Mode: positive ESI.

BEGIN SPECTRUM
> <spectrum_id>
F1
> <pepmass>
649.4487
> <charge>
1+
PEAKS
(223.1300, 999)
(177.0882, 941)
(253.1405, 612)
(207.0988, 509)
(193.1196, 365)
(269.1718, 95) (C13H26NaO4+)
(299.1826, 89) (C14H28NaO5+)
(369.2243, 52)
(131.1068, 48) (C7H15O2+)
(283.1516, 44)
(59.0499, 41) (C3H7O+)
(251.1241, 24)
(297.1657, 22)
(339.2126, 21)
END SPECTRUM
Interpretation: Tentative composition C32H66NaO11+. Another ion of the same compound would help confirm this. Confidence 0.59. Observed at 7.6 min.

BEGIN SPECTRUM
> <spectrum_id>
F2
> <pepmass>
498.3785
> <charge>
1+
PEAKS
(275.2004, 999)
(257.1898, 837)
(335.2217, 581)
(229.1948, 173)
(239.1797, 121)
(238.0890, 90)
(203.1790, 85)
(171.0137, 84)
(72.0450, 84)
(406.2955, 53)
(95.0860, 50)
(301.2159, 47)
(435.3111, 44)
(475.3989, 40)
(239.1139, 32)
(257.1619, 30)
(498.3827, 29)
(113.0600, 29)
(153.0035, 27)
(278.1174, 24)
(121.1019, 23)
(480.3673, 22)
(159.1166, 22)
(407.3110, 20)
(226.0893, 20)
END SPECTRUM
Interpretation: Fragments with one fitting formula: 95.0860 C7H11+, 72.0450 C3H6NO+. Formula: undetermined. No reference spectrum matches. Observed at 7.6 min.

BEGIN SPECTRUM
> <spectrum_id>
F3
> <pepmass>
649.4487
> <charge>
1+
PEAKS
(177.0882, 999)
(223.1301, 971)
(253.1405, 609)
(207.0988, 579)
(193.1196, 370)
(269.1719, 87) (C13H26NaO4+)
(299.1826, 79) (C14H28NaO5+)
(369.2238, 56)
(131.1068, 48) (C7H15O2+)
(251.1250, 37)
(283.1512, 36)
(59.0500, 34)
(339.2132, 20)
END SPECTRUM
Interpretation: C32H66NaO11+; most likely C32H66O11 as [M+Na]+. No structure assigned. Another ion of the same compound would help confirm this. Confidence 0.81. Observed at 7.6 min.

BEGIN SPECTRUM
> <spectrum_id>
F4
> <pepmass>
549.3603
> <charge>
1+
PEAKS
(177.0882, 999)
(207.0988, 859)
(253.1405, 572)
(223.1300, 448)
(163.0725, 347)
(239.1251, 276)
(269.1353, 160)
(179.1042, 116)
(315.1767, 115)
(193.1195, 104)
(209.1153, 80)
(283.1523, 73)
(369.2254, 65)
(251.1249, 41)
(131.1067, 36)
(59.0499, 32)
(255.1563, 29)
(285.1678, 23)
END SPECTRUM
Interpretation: Tentative formulas, best first: C26H54NaO10+, score 0.10. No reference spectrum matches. Observed at 7.6 min.

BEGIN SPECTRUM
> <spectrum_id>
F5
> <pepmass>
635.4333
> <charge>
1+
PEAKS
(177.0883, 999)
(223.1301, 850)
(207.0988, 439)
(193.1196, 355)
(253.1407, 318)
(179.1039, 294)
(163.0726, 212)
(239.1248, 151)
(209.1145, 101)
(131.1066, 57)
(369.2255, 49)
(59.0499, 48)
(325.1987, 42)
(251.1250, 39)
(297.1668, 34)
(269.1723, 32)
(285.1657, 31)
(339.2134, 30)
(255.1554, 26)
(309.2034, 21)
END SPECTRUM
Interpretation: Tentative composition C40H59O6+. A better scan would help confirm this. Some main peaks are unassigned, so the spectrum may be mixed. Observed at 7.6 min.

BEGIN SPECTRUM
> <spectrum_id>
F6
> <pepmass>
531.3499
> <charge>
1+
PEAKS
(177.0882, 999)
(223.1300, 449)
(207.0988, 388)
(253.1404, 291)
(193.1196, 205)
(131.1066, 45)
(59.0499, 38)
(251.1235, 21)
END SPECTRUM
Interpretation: Formula: undetermined. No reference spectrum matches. Observed at 7.6 min.

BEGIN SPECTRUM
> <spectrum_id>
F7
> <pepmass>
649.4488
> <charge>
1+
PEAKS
(177.0882, 999)
(223.1301, 958)
(253.1406, 579)
(207.0988, 559)
(193.1196, 375)
(269.1717, 73) (C13H26NaO4+)
(299.1824, 60) (C14H28NaO5+)
(369.2257, 57)
(131.1068, 45) (C7H15O2+)
(251.1238, 37)
(59.0498, 36)
(297.1666, 29)
(283.1511, 26)
(339.2138, 23)
(649.4460, 22) (C32H66NaO11+ (precursor))
END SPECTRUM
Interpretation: C32H66NaO11+; most likely C32H66O11 as [M+Na]+. No structure assigned. Another ion of the same compound would help confirm this. Confidence 0.76. Observed at 7.7 min.

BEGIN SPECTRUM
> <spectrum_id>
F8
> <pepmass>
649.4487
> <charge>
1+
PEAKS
(223.1302, 999)
(177.0883, 967)
(207.0989, 578)
(253.1406, 537)
(193.1197, 402)
(315.1931, 65)
(299.1823, 63) (C14H28NaO5+)
(131.1065, 61) (C7H15O2+)
(269.1715, 53) (C13H26NaO4+)
(369.2232, 51)
(59.0499, 32)
(393.6635, 32)
(167.1197, 29)
END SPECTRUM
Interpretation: C32H66NaO11+; most likely C32H66O11 as [M+Na]+. No structure assigned. Another ion of the same compound would help confirm this. Confidence 0.79. Observed at 7.7 min.

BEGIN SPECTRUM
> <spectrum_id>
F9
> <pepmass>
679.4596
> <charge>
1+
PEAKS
(223.1300, 999)
(177.0882, 948)
(253.1404, 668)
(207.0987, 517)
(193.1195, 296)
(299.1826, 136) (C14H28NaO5+)
(269.1718, 111) (C13H26NaO4+)
(339.2145, 75)
(283.1512, 66)
(369.2261, 55)
(679.4614, 46) (C33H68NaO12+ (precursor))
(131.1067, 46) (C7H15O2+)
(59.0499, 30)
(433.2798, 24)
(273.1807, 22)
(598.4852, 21)
(235.1298, 20)
END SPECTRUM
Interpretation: Likely PPG (11), CC(O)COC(C)COC(C)COC(C)COC(C)COC(C)COC(C)COC(C)COC(C)COC(C)COC(C)CO (C33H68O12, [M+Na]+). Another ion of the same compound would help confirm this. Confidence 0.71. Observed at 7.7 min.

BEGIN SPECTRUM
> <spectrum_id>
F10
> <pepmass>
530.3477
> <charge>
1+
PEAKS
(133.1012, 999) (C10H13+)
(171.1015, 228) (C9H15O3+)
(189.1121, 224) (C9H17O4+)
(149.0961, 205) (C10H13O+)
(153.0910, 80) (C9H13O2+)
(85.0654, 62) (C5H9O+)
(111.0807, 56) (C7H11O+)
(127.0757, 41) (C7H11O2+)
(485.2899, 40) (C29H41O6+ (loss of C2H7N))
(337.1996, 35)
(109.0651, 25)
(91.0546, 24)
(125.0961, 23)
(147.0801, 20)
END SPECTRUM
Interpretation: C31H48NO6+; most likely C31H44O6 as [M+NH4]+. No structure assigned. Likely class: Benzene and substituted derivatives. Confidence 0.90. Observed at 7.7 min.

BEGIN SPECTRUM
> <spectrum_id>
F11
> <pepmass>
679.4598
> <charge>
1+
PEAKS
(223.1300, 999)
(177.0882, 905)
(253.1405, 710)
(207.0990, 442)
(193.1195, 336)
(299.1823, 137) (C14H28NaO5+)
(269.1724, 113) (C13H26NaO4+)
(283.1517, 64)
(131.1067, 62) (C7H15O2+)
(369.2245, 48)
(59.0499, 34)
(156.8274, 27)
(197.2157, 26)
(339.2145, 26)
(614.3254, 25)
(172.1700, 24)
(121.1014, 24)
(153.1466, 21)
END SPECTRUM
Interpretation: Likely PPG (11), CC(O)COC(C)COC(C)COC(C)COC(C)COC(C)COC(C)COC(C)COC(C)COC(C)COC(C)CO (C33H68O12, [M+Na]+). Another ion of the same compound would help confirm this. Confidence 0.74. Observed at 7.7 min.

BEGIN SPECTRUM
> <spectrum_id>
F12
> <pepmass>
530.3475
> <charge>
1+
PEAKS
(133.1012, 999) (C10H13+)
(189.1121, 260) (C9H17O4+)
(171.1015, 247) (C9H15O3+)
(149.0961, 216) (C10H13O+)
(153.0911, 87) (C9H13O2+)
(85.0653, 82) (C5H9O+)
(111.0806, 62) (C7H11O+)
(485.2902, 40)
(127.0756, 38)
(337.2011, 37)
(147.0797, 27)
(69.0706, 25)
(57.0706, 22)
(91.0548, 22)
(85.0289, 22)
END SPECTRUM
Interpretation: C31H48NO6+; most likely C31H44O6 as [M+NH4]+. No structure assigned. Likely class: Benzene and substituted derivatives. Confidence 0.90. Observed at 7.8 min.

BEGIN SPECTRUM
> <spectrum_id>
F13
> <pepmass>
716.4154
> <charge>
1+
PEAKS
(135.0805, 999) (C9H11O+)
(191.1065, 294) (C12H15O2+)
(325.1793, 284) (C21H25O3+)
(575.5029, 209)
(173.0960, 150) (C12H13O+)
(265.1796, 147) (C16H25O3+)
(475.2487, 100) (C30H35O5+)
(133.0649, 96) (C9H9O+)
(419.2209, 88) (C27H31O4+)
(549.3216, 64) (C34H45O6+)
(457.2365, 52) (C30H33O4+)
(327.1954, 41) (C21H27O3+)
(107.0492, 37)
(209.1170, 37)
(147.0803, 37)
(175.1118, 31)
(75.0447, 30)
(81.0704, 23)
(184.0739, 23)
(131.1068, 23)
(493.2581, 22)
(95.0861, 22)
(285.1480, 22)
(159.0802, 21)
END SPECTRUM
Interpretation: [M+NH4]+ of C43H54O8; a weak lead is CCCCOCC(O)COc1ccc(C(C)(C)c2ccc(OCC(O)COc3ccc(C(C)(C)c4ccc(OCC5CO5)cc4)cc3)cc2)cc1 or something close to it. Likely class: Benzene and substituted derivatives. Confidence 0.51. Observed at 7.8 min.
Chance of each structure for C43H54O8 [M+NH4]+: CCCCOCC(O)COc1ccc(C(C)(C)c2ccc(OCC(O)COc3ccc(C(C)(C)c4ccc(OCC5CO5)cc4)cc3)cc2)cc1 (37%); CC(C)COCC(O)COc1ccc(C(C)(C)c2ccc(OCC(O)COc3ccc(C(C)(C)c4ccc(OCC5CO5)cc4)cc3)cc2)cc1 (15%); none of these (48%)

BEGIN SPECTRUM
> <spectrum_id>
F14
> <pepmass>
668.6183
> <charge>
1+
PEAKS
(650.6071, 999) (C41H80NO4+ (loss of H2O))
(280.2630, 660) (C18H34NO+)
(262.2525, 643) (C18H32N+)
(60.0451, 549) (C2H6NO+)
(298.2740, 283) (C18H36NO2+)
(632.6017, 219)
(263.2365, 155) (C18H31O+)
(245.2259, 81) (C18H29+)
(370.3677, 77) (C23H48NO2+)
(67.0549, 56) (C5H7+)
(311.2962, 52) (C20H39O2+)
(250.2524, 52) (C17H32N+)
(109.1012, 52) (C8H13+)
(81.0705, 49) (C6H9+)
(133.1015, 46) (C10H13+)
(119.0855, 45) (C9H11+)
(57.0706, 44) (C4H9+)
(95.0858, 42) (C7H11+)
(203.1226, 42)
(97.1012, 41) (C7H13+)
(614.5881, 41) (C41H76NO2+ (loss of 3 H2O))
(219.2111, 41) (C16H27+)
(71.0860, 38)
(69.0706, 37)
(116.9535, 33)
END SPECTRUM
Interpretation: C41H82NO5+; most likely C41H81NO5 as [M+H]+. No structure assigned. Confidence 0.96. Observed at 7.8 min.

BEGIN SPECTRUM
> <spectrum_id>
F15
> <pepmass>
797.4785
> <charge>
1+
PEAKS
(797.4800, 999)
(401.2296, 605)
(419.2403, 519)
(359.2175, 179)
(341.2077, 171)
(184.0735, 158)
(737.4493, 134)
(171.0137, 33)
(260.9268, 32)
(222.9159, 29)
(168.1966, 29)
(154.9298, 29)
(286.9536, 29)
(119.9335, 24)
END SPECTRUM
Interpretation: Tentative composition C41H72NaO13+. The selected precursor is its M+2 isotope peak. Confidence 0.55. Observed at 7.8 min.

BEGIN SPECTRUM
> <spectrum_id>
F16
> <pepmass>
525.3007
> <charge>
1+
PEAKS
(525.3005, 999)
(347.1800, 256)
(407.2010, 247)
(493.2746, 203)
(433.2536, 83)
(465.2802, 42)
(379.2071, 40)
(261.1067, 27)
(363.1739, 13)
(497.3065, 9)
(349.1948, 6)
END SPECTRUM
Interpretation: Neutral losses: CH4O to 493.2746, C2H4O2 to 465.2802. Tentative formulas, best first: C35H41O4+, score 0.63; C27H45N2O6S+, score 0.14. If C35H41O4+: assigned ions: 493.2746 C34H37O3+, 465.2802 C33H37O2+, 433.2536 C32H33O+, 407.2010 C29H27O2+, 379.2071 C28H27O+, 363.1739 C27H23O+, 347.1800 C27H23+. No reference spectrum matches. Observed at 8.0 min.

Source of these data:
Organism: Silphium terebinthinaceum
MS platform: Orbitrap Fusion
This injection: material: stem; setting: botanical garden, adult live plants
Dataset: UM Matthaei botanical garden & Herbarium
